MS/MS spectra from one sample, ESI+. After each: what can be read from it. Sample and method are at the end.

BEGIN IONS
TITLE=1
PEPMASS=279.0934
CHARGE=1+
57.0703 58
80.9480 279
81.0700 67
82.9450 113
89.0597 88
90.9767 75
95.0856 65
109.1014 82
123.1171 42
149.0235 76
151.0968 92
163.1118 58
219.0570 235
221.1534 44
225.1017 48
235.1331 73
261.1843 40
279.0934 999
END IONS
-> Ion formula probably C18H16OP+. A better scan would help confirm this. It comes off at 4.5 min.

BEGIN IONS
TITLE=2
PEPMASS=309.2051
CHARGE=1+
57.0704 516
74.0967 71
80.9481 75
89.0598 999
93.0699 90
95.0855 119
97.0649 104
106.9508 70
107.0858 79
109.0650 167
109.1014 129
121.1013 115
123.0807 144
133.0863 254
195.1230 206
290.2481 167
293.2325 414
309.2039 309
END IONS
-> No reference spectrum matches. No formula scored well. By mass alone: 133.0863 C6H13O3+, 123.0807 C8H11O+, 121.1013 C9H13+, 109.1014 C8H13+, 109.0650 C7H9O+, 95.0855 C7H11+, 89.0598 C4H9O2+, 57.0704 C4H9+. It comes off at 4.3 min.

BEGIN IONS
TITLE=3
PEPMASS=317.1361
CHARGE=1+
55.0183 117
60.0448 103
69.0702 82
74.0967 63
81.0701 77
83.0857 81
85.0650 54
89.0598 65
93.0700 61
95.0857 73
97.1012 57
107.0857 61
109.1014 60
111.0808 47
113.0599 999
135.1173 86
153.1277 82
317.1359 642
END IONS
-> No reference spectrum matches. No formula scored well. By mass alone: 153.1277 C10H17O+, 135.1173 C10H15+, 113.0599 C6H9O2+, 83.0857 C6H11+, 81.0701 C6H9+, 69.0702 C5H9+, 60.0448 C2H6NO+, 55.0183 C3H3O+. It comes off at 4.5 min.

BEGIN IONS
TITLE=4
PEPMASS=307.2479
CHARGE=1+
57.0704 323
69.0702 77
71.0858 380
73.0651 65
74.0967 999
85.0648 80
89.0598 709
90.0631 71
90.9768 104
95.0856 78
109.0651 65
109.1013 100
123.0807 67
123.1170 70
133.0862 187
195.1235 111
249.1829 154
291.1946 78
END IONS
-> Likely formula C16H34O5 ([M+H]+, ion C16H35O5+). Class: Organooxygen compounds. It comes off at 4.7 min.
Candidates for C16H34O5 [M+H]+, with the chance of each: CCCCCCCCOCCOCCOCCOCCO 48%; something else 52%

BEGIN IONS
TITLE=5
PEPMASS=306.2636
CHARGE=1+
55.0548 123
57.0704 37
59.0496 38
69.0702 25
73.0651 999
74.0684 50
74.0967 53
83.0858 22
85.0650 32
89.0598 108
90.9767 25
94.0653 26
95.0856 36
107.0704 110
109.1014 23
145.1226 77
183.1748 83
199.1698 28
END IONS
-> Ion formula probably C16H36NO4+. It comes off at 4.5 min.

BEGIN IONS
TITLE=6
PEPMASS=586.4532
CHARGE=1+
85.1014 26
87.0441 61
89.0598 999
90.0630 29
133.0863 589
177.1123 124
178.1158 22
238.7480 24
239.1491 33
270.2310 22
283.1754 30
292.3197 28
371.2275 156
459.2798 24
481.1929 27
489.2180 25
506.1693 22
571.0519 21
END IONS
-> Likely formula C29H60O10 ([M+NH4]+, ion C29H64NO10+). It comes off at 4.6 min.

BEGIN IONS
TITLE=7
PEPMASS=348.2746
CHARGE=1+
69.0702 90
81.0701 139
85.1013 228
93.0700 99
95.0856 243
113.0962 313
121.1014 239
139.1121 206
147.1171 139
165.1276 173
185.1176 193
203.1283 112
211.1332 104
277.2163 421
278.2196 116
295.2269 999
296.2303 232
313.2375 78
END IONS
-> Tentatively the lipid FA 18:1;O3 (C18H34O5, [M+NH4]+). It comes off at 4.4 min.

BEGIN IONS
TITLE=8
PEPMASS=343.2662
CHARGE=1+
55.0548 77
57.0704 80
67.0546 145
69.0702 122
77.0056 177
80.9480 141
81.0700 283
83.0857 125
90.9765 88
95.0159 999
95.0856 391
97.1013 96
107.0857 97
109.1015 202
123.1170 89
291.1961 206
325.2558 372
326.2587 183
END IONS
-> Fragments: 325.2558 C20H37OS+, 95.0856 C7H11+, 95.0159 C2H7O2S+. Ion formula probably C20H39O2S+. It comes off at 4.7 min.
Candidates for C20H38O2S [M+H]+, with the chance of each: CCCCCC=CCC=CCCCCCCCCS(=O)CCO (in silico) 16%; something else 84%

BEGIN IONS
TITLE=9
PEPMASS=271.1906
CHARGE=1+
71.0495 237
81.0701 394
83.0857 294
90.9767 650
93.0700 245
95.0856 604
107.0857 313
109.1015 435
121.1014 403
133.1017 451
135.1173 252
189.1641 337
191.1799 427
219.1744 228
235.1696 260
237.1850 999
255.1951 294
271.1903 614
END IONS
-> Fragment formulas: 191.1799 C14H23+, 133.1017 C10H13+, 109.1015 C8H13+, 95.0856 C7H11+. Ion formula C15H27O4+; adduct and structure open. It comes off at 4.6 min.

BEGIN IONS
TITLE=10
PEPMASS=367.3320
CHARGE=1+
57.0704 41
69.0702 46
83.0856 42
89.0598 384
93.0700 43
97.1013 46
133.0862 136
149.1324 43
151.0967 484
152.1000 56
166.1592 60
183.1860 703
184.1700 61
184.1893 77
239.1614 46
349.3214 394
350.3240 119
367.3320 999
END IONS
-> Likely formula C22H42N2O2 ([M+H]+, ion C22H43N2O2+). It comes off at 4.7 min.
Candidates for C22H42N2O2 [M+H]+, with the chance of each: 1,13-diazacyclotetracosane-2,14-dione, O=C1CCCCCCCCCCNC(=O)CCCCCCCCCCN1 49%; something else 51%

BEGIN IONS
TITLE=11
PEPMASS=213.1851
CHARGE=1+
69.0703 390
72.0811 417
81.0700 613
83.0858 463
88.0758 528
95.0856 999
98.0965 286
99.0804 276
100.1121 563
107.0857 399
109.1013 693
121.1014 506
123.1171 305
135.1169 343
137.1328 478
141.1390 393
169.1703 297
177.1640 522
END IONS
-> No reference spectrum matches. No formula scored well. Mass differences fit 2 H2O to 177.1640. By mass alone: 141.1390 C8H17N2+, 137.1328 C10H17+, 123.1171 C9H15+, 109.1013 C8H13+, 95.0856 C7H11+, 83.0858 C6H11+, 81.0700 C6H9+, 69.0703 C5H9+. It comes off at 4.5 min.

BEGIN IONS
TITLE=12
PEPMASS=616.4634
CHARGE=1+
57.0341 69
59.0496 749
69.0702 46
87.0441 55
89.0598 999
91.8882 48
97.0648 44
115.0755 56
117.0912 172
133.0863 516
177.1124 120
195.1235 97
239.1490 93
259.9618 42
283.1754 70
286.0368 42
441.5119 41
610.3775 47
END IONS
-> Likely formula C30H62O11 ([M+NH4]+, ion C30H66NO11+). It comes off at 4.5 min.

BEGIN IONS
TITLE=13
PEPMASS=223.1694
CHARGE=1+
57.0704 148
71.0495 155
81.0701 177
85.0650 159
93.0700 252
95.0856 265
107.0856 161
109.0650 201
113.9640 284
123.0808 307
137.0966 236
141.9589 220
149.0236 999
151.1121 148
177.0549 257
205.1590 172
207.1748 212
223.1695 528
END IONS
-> Likely formula C14H22O2 ([M+H]+, ion C14H23O2+). It comes off at 4.5 min.

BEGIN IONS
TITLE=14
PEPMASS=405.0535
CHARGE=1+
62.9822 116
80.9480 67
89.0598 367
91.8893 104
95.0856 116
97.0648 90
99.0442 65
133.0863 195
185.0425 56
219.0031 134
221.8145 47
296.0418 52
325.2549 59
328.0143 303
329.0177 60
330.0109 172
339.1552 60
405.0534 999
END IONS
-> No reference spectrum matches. Tentative formulas, best first: C13H17N4O7S2+, score 0.22. Mass differences fit C12H20O10 to 80.9480. By mass alone: 133.0863 C6H13O3+, 99.0442 C5H7O2+, 97.0648 C6H9O+, 95.0856 C7H11+, 89.0598 C4H9O2+. It comes off at 4.5 min.

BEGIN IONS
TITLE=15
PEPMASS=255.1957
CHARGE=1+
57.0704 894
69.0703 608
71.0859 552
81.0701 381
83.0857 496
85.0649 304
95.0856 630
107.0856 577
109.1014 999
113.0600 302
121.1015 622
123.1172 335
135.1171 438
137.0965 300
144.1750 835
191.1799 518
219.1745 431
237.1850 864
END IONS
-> [M+H]+ of C15H26O3; best candidate, uncertain: 6-Acetoxydihydrotheaspirane, CC(=O)OC1(C)CCCC(C)(C)C12CCC(C)O2. It comes off at 4.5 min.
Candidates for C15H26O3 [M+H]+, with the chance of each: 6-Acetoxydihydrotheaspirane, CC(=O)OC1(C)CCCC(C)(C)C12CCC(C)O2 66%; something else 34%

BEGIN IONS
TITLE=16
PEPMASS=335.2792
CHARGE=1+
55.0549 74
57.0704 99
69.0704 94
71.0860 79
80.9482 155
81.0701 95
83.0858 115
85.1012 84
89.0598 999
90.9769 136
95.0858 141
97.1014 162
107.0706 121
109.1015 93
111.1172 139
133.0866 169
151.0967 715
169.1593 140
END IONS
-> Fragments: 151.0967 C6H15O4+, 97.1014 C7H13+, 95.0858 C7H11+. Likely formula C18H38O5 ([M+H]+, ion C18H39O5+). It comes off at 4.3 min.
Candidates for C18H38O5 [M+H]+, with the chance of each: 12-[2-[2-(2-hydroxyethoxy)ethoxy]ethoxy]dodecan-1-ol, OCCCCCCCCCCCCOCCOCCOCCO 8%; 1-[2-[2-(2-hydroxyethoxy)ethoxy]ethoxy]dodecan-2-ol, CCCCCCCCCCC(O)COCCOCCOCCO 7%; CCCCCCCCCCCC(O)OCCOCCOCCO (in silico) 3%; something else 82%

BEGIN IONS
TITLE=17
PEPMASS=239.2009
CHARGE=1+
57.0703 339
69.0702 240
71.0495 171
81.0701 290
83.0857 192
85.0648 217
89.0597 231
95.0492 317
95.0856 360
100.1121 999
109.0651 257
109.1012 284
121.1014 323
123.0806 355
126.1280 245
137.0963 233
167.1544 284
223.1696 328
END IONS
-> Likely formula C15H26O2 ([M+H]+, ion C15H27O2+). It comes off at 4.6 min.

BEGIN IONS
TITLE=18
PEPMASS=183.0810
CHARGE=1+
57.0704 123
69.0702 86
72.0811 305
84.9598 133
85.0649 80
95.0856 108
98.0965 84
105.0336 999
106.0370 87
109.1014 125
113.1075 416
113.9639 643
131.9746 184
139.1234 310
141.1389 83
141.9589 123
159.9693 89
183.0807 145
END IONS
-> Ion formula C13H11O+; adduct and structure open. A better scan would help confirm this. Much of the strong signal is not assigned to this ion. It comes off at 4.6 min.

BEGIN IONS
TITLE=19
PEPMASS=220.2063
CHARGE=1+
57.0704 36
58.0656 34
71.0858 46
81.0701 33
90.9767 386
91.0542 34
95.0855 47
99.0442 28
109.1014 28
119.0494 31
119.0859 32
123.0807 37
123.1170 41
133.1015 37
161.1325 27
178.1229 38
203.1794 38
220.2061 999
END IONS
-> Ion formula probably C15H26N+. It comes off at 4.7 min.

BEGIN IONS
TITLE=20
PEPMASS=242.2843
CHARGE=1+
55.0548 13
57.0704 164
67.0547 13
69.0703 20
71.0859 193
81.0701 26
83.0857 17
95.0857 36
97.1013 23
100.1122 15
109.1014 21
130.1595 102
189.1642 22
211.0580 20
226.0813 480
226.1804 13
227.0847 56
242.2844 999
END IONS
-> Ion formula C16H36N+; adduct and structure open. It comes off at 4.4 min.

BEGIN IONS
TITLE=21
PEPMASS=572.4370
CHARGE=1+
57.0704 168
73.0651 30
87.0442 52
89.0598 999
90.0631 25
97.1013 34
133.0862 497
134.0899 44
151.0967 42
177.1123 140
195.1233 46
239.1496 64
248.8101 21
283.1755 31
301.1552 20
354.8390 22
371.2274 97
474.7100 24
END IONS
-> Main product ions: 133.0862 C6H13O3+, 89.0598 C4H9O2+, 57.0704 C4H9+. Likely formula C28H58O10 ([M+NH4]+, ion C28H62NO10+). It comes off at 4.4 min.
Candidates for C28H58O10 [M+NH4]+, with the chance of each: CCCCCCCCCCC(O)COCCOCCOCCOCCOCCOCCOCCOCCO 19%; OCCCCCCCCCCCCOCCOCCOCCOCCOCCOCCOCCOCCO (in silico) 11%; something else 70%

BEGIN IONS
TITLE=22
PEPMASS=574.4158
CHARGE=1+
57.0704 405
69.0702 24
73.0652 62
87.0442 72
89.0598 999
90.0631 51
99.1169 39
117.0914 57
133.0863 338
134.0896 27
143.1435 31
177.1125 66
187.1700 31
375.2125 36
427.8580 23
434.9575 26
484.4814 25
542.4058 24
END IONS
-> Fragment formulas: 133.0863 C6H13O3+, 89.0598 C4H9O2+, 87.0442 C4H7O2+, 57.0704 C4H9+. [M+NH4]+ of C27H56O11; best candidate, uncertain: CCCCCCCOCCOCCOCCOCCOCCOCCOCCOCCOCCOCCO. Class: Organooxygen compounds. It comes off at 4.4 min.
Candidates for C27H56O11 [M+NH4]+, with the chance of each: CCCCCCCOCCOCCOCCOCCOCCOCCOCCOCCOCCOCCO 63%; something else 37%

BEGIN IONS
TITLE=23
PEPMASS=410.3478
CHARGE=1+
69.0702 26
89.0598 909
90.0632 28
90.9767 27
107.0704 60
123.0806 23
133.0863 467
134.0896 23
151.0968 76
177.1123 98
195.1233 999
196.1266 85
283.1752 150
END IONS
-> Main product ions: 195.1233 C8H19O5+, 151.0968 C6H15O4+, 107.0704 C4H11O3+. Likely formula C21H44O6 ([M+NH4]+, ion C21H48NO6+). It comes off at 4.6 min.

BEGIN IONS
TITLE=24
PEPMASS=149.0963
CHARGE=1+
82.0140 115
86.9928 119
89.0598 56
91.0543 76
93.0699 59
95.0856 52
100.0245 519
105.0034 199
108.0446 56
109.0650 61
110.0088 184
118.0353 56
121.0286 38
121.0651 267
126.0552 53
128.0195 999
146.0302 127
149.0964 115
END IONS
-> Ion formula probably C10H13O+. Much of the strong signal is not assigned to this ion. It comes off at 4.6 min.

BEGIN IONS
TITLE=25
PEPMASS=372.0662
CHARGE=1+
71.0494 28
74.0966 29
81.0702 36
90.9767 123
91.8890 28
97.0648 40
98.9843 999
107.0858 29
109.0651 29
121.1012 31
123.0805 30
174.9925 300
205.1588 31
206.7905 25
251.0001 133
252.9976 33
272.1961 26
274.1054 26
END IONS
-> Reads as inorganic or metal-containing ion. It comes off at 4.6 min.

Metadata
Instrument: Q Exactive
Run type: blank
Title: Mono-Colonized GF Reporter Mice
Repository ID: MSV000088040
